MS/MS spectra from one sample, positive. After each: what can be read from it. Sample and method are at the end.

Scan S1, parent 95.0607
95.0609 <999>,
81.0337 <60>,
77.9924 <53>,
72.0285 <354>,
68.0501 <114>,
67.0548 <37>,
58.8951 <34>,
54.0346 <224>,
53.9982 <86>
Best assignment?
Losses from the precursor: HCN to 68.0501. Small ions: 68.0501 C4H6N+, 67.0548 C5H7+. The spectrum may be mixed. Retention 439 s. Energy setting: 35.

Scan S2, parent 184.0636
184.0637 <831> C5H14NO4S+ (precursor),
104.1073 <999> C5H14NO+ choline,
86.0970 <39>,
60.0816 <15>
What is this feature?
[M+H]+ of C5H13NO4S, probably choline sulfate, C[N+](C)(C)CCOS(=O)(=O)[O-]. Class: Organic sulfuric acids and derivatives. Retention 440 s. Energy setting: 35.
Ranked candidates for C5H13NO4S [M+H]+: choline sulfate, C[N+](C)(C)CCOS(=O)(=O)[O-] (0.82); not listed (0.18)

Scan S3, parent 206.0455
206.0457 <999> C5H13NNaO4S+ (precursor),
203.9665 <12>,
191.1428 <10>,
188.0924 <10>,
187.9987 <17>,
164.9830 <14>,
153.8379 <9>,
148.0008 <9>,
146.9722 <323> C2H4NaO4S+ (loss of C3H9N),
138.0715 <11>,
126.0889 <21> C5H13NNaO+ (loss of SO3),
120.9724 <68>,
116.0531 <36>,
100.9647 <10>,
86.0970 <135> C5H12N+ (loss of HNaO4S),
78.9390 <9>,
64.0166 <13>,
62.9825 <19>
What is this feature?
[M+Na]+ of C5H13NO4S, probably choline sulfate, C[N+](C)(C)CCOS(=O)(=O)[O-]. Class: Organic sulfuric acids and derivatives. Retention 440 s. Energy setting: 35.
Ranked candidates for C5H13NO4S [M+Na]+: choline sulfate, C[N+](C)(C)CCOS(=O)(=O)[O-] (0.78); not listed (0.22)

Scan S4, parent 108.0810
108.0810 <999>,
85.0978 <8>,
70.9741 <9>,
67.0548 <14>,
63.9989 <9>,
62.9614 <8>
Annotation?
Tentative composition C7H10N+. Retention 442 s. Energy setting: 35.

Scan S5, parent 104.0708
104.0710 <682> C4H10NO2+ (precursor),
86.0606 <999> C4H8NO+ (loss of H2O),
75.0447 <48> C3H7O2+ (loss of CH3N),
62.9298 <35>,
60.0815 <102> C3H10N+ (loss of CO2),
58.0658 <101> C3H8N+ (loss of CH2O2),
57.0342 <236> C3H5O+ (loss of CH5NO),
53.9703 <35>
Annotation?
[M+H]+ of C4H9NO2, probably 3-aminoisobutanoic acid, CC(CN)C(=O)O. Retention 442 s. Energy setting: 35.
Ranked candidates for C4H9NO2 [M+H]+: 3-aminoisobutanoic acid, CC(CN)C(=O)O (0.79); not listed (0.21)

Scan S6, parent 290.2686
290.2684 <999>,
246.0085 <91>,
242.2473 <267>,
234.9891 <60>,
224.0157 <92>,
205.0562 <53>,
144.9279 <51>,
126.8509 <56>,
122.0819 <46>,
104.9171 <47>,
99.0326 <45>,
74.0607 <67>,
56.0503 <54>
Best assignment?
Tentative composition C16H36NO3+. A better scan would help confirm this. Retention 444 s. Energy setting: 35.

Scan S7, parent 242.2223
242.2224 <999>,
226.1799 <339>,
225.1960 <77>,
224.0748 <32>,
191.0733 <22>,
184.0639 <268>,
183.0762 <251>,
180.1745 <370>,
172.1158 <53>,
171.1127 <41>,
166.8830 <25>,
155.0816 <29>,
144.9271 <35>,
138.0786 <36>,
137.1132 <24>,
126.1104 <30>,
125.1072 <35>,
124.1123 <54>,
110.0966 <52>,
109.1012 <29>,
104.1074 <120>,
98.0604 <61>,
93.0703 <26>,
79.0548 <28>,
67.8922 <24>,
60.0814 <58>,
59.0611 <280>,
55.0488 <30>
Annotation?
Losses from the precursor: NH3 to 225.1960. Small ions: 125.1072 C7H13N2+, 124.1123 C8H14N+, 110.0966 C7H12N+, 109.1012 C8H13+, 104.1074 C5H14NO+, 98.0604 C5H8NO+, 60.0814 C3H10N+. Retention 446 s. Energy setting: 35.

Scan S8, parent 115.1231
115.1232 <193> C6H15N2+ (precursor),
101.0645 <10>,
98.0969 <77> C6H12N+ (loss of NH3),
98.0345 <30>,
72.0815 <999> C4H10N+ (loss of C2H5N),
72.0554 <21>,
70.0658 <47> C4H8N+ (loss of C2H7N),
69.0706 <12>,
55.0550 <99> C4H7+ (loss of C2H8N2)
Annotation?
Likely formula C6H14N2 ([M+H]+, ion C6H15N2+). Retention 447 s. Energy setting: 35.
Ranked candidates for C6H14N2 [M+H]+: 2,4,5-trimethylimidazolidine, CC1NC(C)C(C)N1 (0.05); 2-methyl-1,3-diazepane, CC1NCCCCN1 (0.04); N'-ethenylbutane-1,4-diamine, C=CNCCCCN (0.04); 2-(aziridin-1-yl)-2-methylpropan-1-amine, CC(C)(CN)N1CC1 (0.03); not listed (0.84)

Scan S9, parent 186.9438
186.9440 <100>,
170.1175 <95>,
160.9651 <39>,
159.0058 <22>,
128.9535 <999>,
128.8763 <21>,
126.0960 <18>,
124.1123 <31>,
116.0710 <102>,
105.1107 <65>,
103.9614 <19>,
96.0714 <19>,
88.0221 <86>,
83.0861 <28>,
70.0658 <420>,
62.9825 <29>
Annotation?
Likely inorganic or metal-containing ion. The spectrum may be mixed. Retention 448 s. Energy setting: 35.

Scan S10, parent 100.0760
100.0794 <149>,
100.0761 <999> C5H10NO+ (precursor),
98.0605 <9>,
96.9854 <6>,
89.1090 <6>,
89.0679 <7>,
87.0542 <7>,
84.8822 <6>,
83.0861 <53>,
83.0497 <26> C5H7O+ (loss of NH3),
83.0244 <11>,
82.0658 <33> C5H8N+ (loss of H2O),
76.9031 <7>,
72.0814 <11> C4H10N+ (loss of CO),
72.0450 <124> C3H6NO+ (loss of C2H4),
69.0342 <26> C4H5O+ (loss of CH5N),
66.9940 <8>,
58.0659 <16> C3H8N+ (loss of C2H2O),
58.0295 <23> C2H4NO+ (loss of C3H6),
57.0706 <13> C4H9+ (loss of HNCO),
55.0550 <13> C4H7+ (loss of CH3NO),
52.9609 <6>
Which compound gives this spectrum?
Likely formula C5H9NO ([M+H]+, ion C5H10NO+). Retention 449 s. Energy setting: 35.
Ranked candidates for C5H9NO [M+H]+: Butyl isocyanate, CCCCN=C=O (0.16); 4-ethylazetidin-2-one, CCC1CC(=O)N1 (0.07); not listed (0.77)

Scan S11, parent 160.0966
160.0968 <999> C7H14NO3+ (precursor),
145.0650 <6>,
142.9963 <45>,
142.0862 <9> C7H12NO2+ (loss of H2O),
105.0452 <27>,
100.1124 <7>,
98.0968 <88> C6H12N+ (loss of CH2O3),
95.0495 <78> C6H7O+ (loss of CH7NO2),
72.0813 <10> C4H10N+ (loss of C3H4O3),
71.0018 <5>,
53.0393 <8> C4H5+ (loss of C3H9NO3)
Which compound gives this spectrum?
Likely formula C7H13NO3 ([M+H]+, ion C7H14NO3+). Retention 451 s. Energy setting: 35.
Ranked candidates for C7H13NO3 [M+H]+: Betonicine, C[N+]1(C)CC(O)CC1C(=O)[O-] (0.18); 3-hydroxy-1,1-dimethylpyrrolidin-1-ium-2-carboxylate, C[N+]1(C)CCC(O)C1C(=O)[O-] (0.03); not listed (0.79)

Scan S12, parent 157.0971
157.0971 <999> C7H13N2O2+ (precursor),
133.9746 <8>,
115.9644 <11>,
111.0920 <57> C6H11N2+ (loss of CH2O2)
Which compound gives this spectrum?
Likely formula C7H12N2O2 ([M+H]+, ion C7H13N2O2+). Retention 453 s. Energy setting: 35.
Ranked candidates for C7H12N2O2 [M+H]+: 2-ethyl-1,4,5,6-tetrahydropyrimidine-6-carboxylic acid, CCC1=NCCC(C(=O)O)N1 (0.09); 4-Homoectoine, CC1=NCCCC(C(=O)O)N1 (0.07); 2-(3,4-dihydro-2H-pyrrol-5-ylamino)propanoic acid, CC(NC1=NCCC1)C(=O)O (0.05); not listed (0.79)

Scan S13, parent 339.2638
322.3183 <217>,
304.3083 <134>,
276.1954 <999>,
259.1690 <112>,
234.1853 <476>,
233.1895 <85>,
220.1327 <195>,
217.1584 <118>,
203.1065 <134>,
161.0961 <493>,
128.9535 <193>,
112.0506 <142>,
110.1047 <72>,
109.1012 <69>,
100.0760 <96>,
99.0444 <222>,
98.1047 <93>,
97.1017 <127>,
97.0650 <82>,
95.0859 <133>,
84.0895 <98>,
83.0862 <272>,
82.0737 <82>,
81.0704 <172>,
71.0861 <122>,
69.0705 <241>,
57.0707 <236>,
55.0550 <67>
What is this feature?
Small ions: 161.0961 C11H13O+, 112.0506 C4H6N3O+, 109.1012 C8H13+, 100.0760 C5H10NO+, 99.0444 C5H7O2+, 97.1017 C7H13+, 97.0650 C6H9O+, 95.0859 C7H11+, 83.0862 C6H11+, 81.0704 C6H9+, 71.0861 C5H11+, 69.0705 C5H9+. Retention 453 s. Energy setting: 35.

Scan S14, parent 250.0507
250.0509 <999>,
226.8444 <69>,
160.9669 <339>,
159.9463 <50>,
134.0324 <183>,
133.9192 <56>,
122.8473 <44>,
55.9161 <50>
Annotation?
The ion is C7H17KNO4S+. Another ion of the same compound would help confirm this. Retention 454 s. Energy setting: 35.

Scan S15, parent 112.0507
112.0508 <999> C4H6N3O+ (precursor),
95.0608 <6>,
95.0245 <70> C4H3N2O+ (loss of NH3),
94.0405 <9> C4H4N3+ (loss of H2O),
69.0455 <29> C3H5N2+ (loss of HNCO)
What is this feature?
[M+H]+ of C4H5N3O, probably Cytosine, N=c1ccnc(O)[nH]1. Class: Diazines. Retention 455 s. Energy setting: 35.
Ranked candidates for C4H5N3O [M+H]+: Cytosine, N=c1ccnc(O)[nH]1 (0.71); not listed (0.29)

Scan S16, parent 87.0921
87.0922 <229> C4H11N2+ (precursor),
70.0658 <999> C4H8N+ (loss of NH3),
58.0659 <28>,
53.0393 <26>
What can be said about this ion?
Likely formula C4H10N2 ([M+H]+, ion C4H11N2+). Retention 456 s. Energy setting: 35.
Ranked candidates for C4H10N2 [M+H]+: 2-methylprop-1-ene-1,1-diamine, CC(C)=C(N)N (0.11); 1-imino-2-methylpropan-2-amine, CC(C)(N)C=N (0.04); but-3-ene-1,1-diamine, C=CCC(N)N (0.04); 2-(methylideneamino)propan-2-amine, C=NC(C)(C)N (0.04); pyrrolidin-3-amine, NC1CCNC1 (0.03); not listed (0.74)

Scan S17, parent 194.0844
194.0845 <999> C7H16NO3S+ (precursor),
149.0597 <9>,
148.9879 <9>,
147.0804 <90>,
141.0215 <33>,
135.0441 <134>,
123.0112 <209> C3H7O3S+ (loss of C4H9N),
119.0899 <11>,
118.0864 <7>,
84.0814 <9>,
72.0815 <663> C4H10N+ (loss of C3H6O3S),
71.0737 <70>,
70.0658 <12>,
59.0500 <21>,
58.0659 <33> C3H8N+ (loss of C4H8O3S),
56.0503 <7>
Identity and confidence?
Tentative composition C7H16NO3S+. Retention 456 s. Energy setting: 35.

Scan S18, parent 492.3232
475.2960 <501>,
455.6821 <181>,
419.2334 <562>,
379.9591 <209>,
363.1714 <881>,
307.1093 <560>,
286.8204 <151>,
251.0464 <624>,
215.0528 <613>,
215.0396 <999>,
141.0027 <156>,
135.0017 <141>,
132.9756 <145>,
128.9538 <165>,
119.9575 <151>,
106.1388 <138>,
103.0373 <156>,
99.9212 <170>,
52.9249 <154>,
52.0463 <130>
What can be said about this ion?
The ion is C28H47NO4P+. A better scan would help confirm this. Some main peaks are unassigned, so the spectrum may be mixed. Retention 456 s. Energy setting: 35.

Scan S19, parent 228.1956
228.1953 <299> C13H26NO2+ (precursor),
218.0565 <364>,
211.1690 <153> C13H23O2+ (loss of NH3),
193.1587 <392> C13H21O+ (loss of H2O + NH3),
184.0641 <83>,
175.1481 <601> C13H19+ (loss of 2 H2O + NH3),
170.0269 <822>,
151.1481 <81> C11H19+ (loss of C2H7NO2),
147.1169 <99> C11H15+ (loss of C2H11NO2),
141.0004 <999>,
137.0965 <148>,
133.1014 <112> C10H13+ (loss of C3H13NO2),
128.9536 <98>,
123.1172 <95> C9H15+ (loss of C4H11NO2),
119.0857 <178> C9H11+ (loss of C4H15NO2),
112.0507 <129>,
109.1014 <633> C8H13+ (loss of C5H13NO2),
97.1016 <254> C7H13+ (loss of C6H13NO2),
97.0653 <115> C6H9O+ (loss of C7H17NO),
95.0859 <912> C7H11+ (loss of C6H15NO2),
95.0495 <251> C6H7O+ (loss of C7H19NO),
93.0702 <96> C7H9+ (loss of C6H17NO2),
83.0861 <401> C6H11+ (loss of C7H15NO2),
81.0704 <458> C6H9+ (loss of C7H17NO2),
71.0498 <342> C4H7O+ (loss of C9H19NO),
69.0705 <242> C5H9+ (loss of C8H17NO2),
67.0549 <256> C5H7+ (loss of C8H19NO2),
55.0549 <184> C4H7+ (loss of C9H19NO2)
Best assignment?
The ion is C13H26NO2+. Retention 457 s. Energy setting: 35.

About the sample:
MS platform: Q Exactive
This injection: treatment: 13C7,15N-labelled homarine; method: HILIC positive mode DDA; setting: Puget Sound seawater, 8 m depth, summer; dose: 90 nM; material: marine particulate matter on filter; latitude and longitude as deposited: 48.15 N, 123.01 W; time: 24 hours
Study: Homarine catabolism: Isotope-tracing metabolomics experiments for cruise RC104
